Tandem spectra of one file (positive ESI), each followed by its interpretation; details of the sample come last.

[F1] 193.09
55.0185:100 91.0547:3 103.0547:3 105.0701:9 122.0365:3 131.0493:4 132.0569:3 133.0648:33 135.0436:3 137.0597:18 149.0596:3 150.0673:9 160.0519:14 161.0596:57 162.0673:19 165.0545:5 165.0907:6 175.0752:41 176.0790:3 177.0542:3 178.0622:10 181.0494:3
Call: Likely calcium adduct ion: CaC10H17O+. Estimated probability 0.53. Retention 180 s.

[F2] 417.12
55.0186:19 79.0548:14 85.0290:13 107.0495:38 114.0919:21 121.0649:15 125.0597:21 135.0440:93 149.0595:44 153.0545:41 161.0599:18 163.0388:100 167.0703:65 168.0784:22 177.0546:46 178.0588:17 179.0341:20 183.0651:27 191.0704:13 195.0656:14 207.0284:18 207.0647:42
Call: Fragments with one fitting formula: 114.0919 C6H12NO+, 107.0495 C7H7O+, 85.0290 C4H5O2+, 79.0548 C6H7+, 55.0186 C3H3O+. Retention 180 s.

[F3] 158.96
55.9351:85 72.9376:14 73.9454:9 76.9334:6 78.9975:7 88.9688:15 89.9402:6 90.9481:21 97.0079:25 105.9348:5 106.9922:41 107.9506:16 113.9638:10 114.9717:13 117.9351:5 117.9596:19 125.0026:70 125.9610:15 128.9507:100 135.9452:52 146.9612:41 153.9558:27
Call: Likely inorganic or metal-containing ion. Estimated probability 0.80. Retention 180 s.

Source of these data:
Organism: Euphorbiaceae
MS platform: Q-Exactive Plus
Preparation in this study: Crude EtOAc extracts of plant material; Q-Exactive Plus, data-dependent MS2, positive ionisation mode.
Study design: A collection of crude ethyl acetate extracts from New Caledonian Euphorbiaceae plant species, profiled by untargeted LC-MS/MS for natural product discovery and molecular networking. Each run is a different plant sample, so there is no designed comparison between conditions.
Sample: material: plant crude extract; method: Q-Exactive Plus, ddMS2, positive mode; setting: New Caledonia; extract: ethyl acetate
Data set: New Caledonian Euphorbiaceae part1
